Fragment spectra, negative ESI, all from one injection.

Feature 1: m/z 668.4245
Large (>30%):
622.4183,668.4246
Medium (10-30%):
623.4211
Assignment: Best ion formula, uncertain: C33H58N5O9-. Confidence 0.57.
Assigned peaks: 622.4183 = C32H56N5O7- loss of CH2O2 | 668.4246 = precursor

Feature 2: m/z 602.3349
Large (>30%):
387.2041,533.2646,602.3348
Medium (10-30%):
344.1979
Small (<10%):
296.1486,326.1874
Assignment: Best ion formula, uncertain: C34H44N5O5-. This scan alone may not settle the call. Confidence 0.70.
Assigned peaks: 326.1874 = C19H24N3O2- | 344.1979 = C19H26N3O3- | 387.2041 = C20H27N4O4- | 533.2646 = C29H35N5O5-• | 602.3348 = precursor
Ranked candidates for C34H45N5O5 [M-H]-: Nidulanin A, C=CC(C)(C)Nc1ccccc1C(=O)CC1NC(=O)C(C(C)C)NC(=O)C(C(C)C)NC(=O)C(Cc2ccccc2)NC1=O: 0.15 | none of these: 0.85

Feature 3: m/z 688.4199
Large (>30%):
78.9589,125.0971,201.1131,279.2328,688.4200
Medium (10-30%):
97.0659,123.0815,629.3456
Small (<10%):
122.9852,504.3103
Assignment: Best ion formula, uncertain: C35H63NO10P-.
Assigned peaks: 78.9589 = O3P- | 97.0659 = C6H9O- | 122.9852 = C2H4O4P- | 123.0815 = C8H11O- | 125.0971 = C8H13O- | 201.1131 = C10H17O4- | 279.2328 = C18H31O2- | 504.3103 = C25H47NO7P- | 629.3456 = C32H54O10P- loss of C3H9N | 688.4200 = precursor

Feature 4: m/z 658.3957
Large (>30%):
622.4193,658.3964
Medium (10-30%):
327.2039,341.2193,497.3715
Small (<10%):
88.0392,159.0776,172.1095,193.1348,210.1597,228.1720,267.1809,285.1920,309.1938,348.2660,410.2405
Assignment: C32H57ClN5O7-; most likely C32H57N5O7 as [M+Cl]-. No structure assigned. Confidence 0.86.
Assigned peaks: 159.0776 = C6H11N2O3- | 172.1095 = C7H14N3O2- | 193.1348 = C11H17N2O- | 228.1720 = C11H22N3O2- | 267.1809 = C12H27O6- | 309.1938 = C15H25N4O3- | 327.2039 = C15H27N4O4- | 341.2193 = C16H29N4O4- | 348.2660 = C20H34N3O2- | 410.2405 = C19H32N5O5- | 497.3715 = C26H49N4O5- | 622.4193 = C32H56N5O7- loss of HCl | 658.3964 = precursor
Ranked candidates for C32H57N5O7 [M+Cl]-: emericellamide F, CCCCCCCCC(C)C1CC(=O)NCC(=O)NC(C(C)C)C(=O)NC(CC(C)C)C(=O)NC(C)C(=O)NC(C)C(=O)O1: 0.09 | emericellamide E, CCCCCCCCCC1OC(=O)C(C)NC(=O)C(C)NC(=O)C(CC(C)C)NC(=O)C(C(C)C)NC(=O)CNC(=O)C1C: 0.08 | none of these: 0.83

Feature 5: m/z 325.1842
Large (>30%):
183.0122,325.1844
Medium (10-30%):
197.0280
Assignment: C18H29O3S-; most likely C18H30O3S as [M-H]-. No structure assigned. Confidence 0.99.
Assigned peaks: 183.0122 = C8H7O3S- | 197.0280 = C9H9O3S- | 325.1844 = precursor
Ranked candidates for C18H30O3S [M-H]-: 4-dodecan-3-ylbenzenesulfonic acid, CCCCCCCCCC(CC)c1ccc(S(=O)(=O)O)cc1: 0.17 | 4-dodecan-6-ylbenzenesulfonic acid, CCCCCCC(CCCCC)c1ccc(S(=O)(=O)O)cc1: 0.12 | 4-dodecan-2-ylbenzenesulfonic acid, CCCCCCCCCCC(C)c1ccc(S(=O)(=O)O)cc1: 0.06 | Dodecylbenzenesulfonic acid, CCCCCCCCCCCCc1ccc(S(=O)(=O)O)cc1: 0.05 | none of these: 0.60

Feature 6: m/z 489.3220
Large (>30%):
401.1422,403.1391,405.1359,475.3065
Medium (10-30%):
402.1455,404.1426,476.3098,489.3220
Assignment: Best ion formula, uncertain: C29H45O6-. Some main peaks are unassigned, so the spectrum may be mixed.

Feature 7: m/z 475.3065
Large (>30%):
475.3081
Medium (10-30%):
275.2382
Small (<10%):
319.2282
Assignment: Best ion formula, uncertain: C28H43O6-. This scan alone may not settle the call. Confidence 0.75.
Assigned peaks: 275.2382 = C19H31O- | 319.2282 = C20H31O3- | 475.3081 = precursor

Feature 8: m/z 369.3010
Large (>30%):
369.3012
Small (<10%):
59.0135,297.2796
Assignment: C22H41O4-; most likely C22H42O4 as [M-H]-. No structure assigned. Confidence 0.91.
Assigned peaks: 59.0135 = C2H3O2- | 297.2796 = C19H37O2- loss of C3H4O2 | 369.3012 = precursor

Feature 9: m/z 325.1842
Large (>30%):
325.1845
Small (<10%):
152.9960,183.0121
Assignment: The ion is C18H29O3S-. This scan alone may not settle the call.

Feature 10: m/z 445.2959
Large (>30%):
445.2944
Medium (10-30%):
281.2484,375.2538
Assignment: The ion is C27H41O5-. Confidence 0.99.
Assigned peaks: 281.2484 = C18H33O2- | 375.2538 = C23H35O4- loss of C4H6O | 445.2944 = precursor

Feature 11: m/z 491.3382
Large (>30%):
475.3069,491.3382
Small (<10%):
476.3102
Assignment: Best ion formula, uncertain: C29H47O6-. This scan alone may not settle the call. Confidence 0.87.
Assigned peaks: 475.3069 = C28H43O6- loss of CH4 | 491.3382 = precursor

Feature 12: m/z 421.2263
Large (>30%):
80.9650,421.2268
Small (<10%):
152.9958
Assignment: Tentatively Docusate, CCCCC(CC)COC(=O)CC(C(=O)OCC(CC)CCCC)S(=O)(=O)O or a related isomer (C20H38O7S, [M-H]-). This scan alone may not settle the call. Confidence 0.69.
Assigned peaks: 80.9650 = HO3S- | 421.2268 = precursor
Ranked candidates for C20H38O7S [M-H]-: Docusate, CCCCC(CC)COC(=O)CC(C(=O)OCC(CC)CCCC)S(=O)(=O)O: 0.39 | 1,4-dioctoxy-1,4-dioxobutane-2-sulfonic acid, CCCCCCCCOC(=O)CC(C(=O)OCCCCCCCC)S(=O)(=O)O: 0.09 | 2,3-bis(2-ethylhexyl)-2-sulfobutanedioic acid, CCCCC(CC)CC(C(=O)O)C(CC(CC)CCCC)(C(=O)O)S(=O)(=O)O: 0.07 | CC(COC(=O)CC(C(=O)OCC(C)CC(C)(C)C)S(=O)(=O)O)CC(C)(C)C: 0.06 | 2,3-bis(2-methylheptyl)-2-sulfobutanedioic acid, CCCCCC(C)CC(C(=O)O)C(CC(C)CCCCC)(C(=O)O)S(=O)(=O)O: 0.04 | none of these: 0.35

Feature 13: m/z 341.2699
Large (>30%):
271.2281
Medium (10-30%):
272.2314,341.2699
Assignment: C20H37O4-; most likely C20H38O4 as [M-H]-. No structure assigned. Confidence 0.99.
Assigned peaks: 271.2281 = C16H31O3- loss of C4H6O | 341.2699 = precursor
Ranked candidates for C20H38O4 [M-H]-: CCCCCCCCCCCCCCC(OC(=O)CCC)C(=O)O (in silico): 0.15 | 3-butanoyloxyhexadecanoic acid, CCCCCCCCCCCCCC(CC(=O)O)OC(=O)CCC: 0.07 | 16-butanoyloxyhexadecanoic acid, CCCC(=O)OCCCCCCCCCCCCCCCC(=O)O: 0.06 | none of these: 0.72

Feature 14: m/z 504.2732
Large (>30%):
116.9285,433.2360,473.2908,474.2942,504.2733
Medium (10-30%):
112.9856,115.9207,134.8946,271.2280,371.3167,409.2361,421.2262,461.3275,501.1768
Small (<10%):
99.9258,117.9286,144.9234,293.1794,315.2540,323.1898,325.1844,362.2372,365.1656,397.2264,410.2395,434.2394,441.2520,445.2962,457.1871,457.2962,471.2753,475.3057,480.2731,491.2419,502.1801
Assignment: The ion is C24H43NO8P-. This scan alone may not settle the call. Some main peaks are unassigned, so the spectrum may be mixed.

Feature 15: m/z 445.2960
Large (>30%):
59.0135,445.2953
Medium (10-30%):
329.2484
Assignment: C27H41O5-; most likely C27H42O5 as [M-H]-. No structure assigned. Confidence 0.84.
Assigned peaks: 59.0135 = C2H3O2- | 329.2484 = C22H33O2- | 445.2953 = precursor

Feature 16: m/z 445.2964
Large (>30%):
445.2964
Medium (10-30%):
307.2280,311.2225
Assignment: The ion is C27H41O5-. This scan alone may not settle the call. Confidence 0.97.
Assigned peaks: 307.2280 = C19H31O3- | 311.2225 = C18H31O4- | 445.2964 = precursor
